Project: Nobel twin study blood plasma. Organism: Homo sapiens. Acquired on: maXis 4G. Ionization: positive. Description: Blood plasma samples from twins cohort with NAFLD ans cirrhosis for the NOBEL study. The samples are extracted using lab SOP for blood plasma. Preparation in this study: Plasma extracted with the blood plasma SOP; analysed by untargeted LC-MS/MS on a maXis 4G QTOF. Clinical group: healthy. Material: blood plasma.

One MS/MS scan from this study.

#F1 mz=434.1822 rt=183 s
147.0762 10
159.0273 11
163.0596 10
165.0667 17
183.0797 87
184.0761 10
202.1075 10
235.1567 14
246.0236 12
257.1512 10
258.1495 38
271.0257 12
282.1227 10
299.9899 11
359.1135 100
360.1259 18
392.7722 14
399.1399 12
Losses from the precursor: C6H8O6 to 258.1495. Low-mass fragments fit 147.0762 C5H11N2O3+.
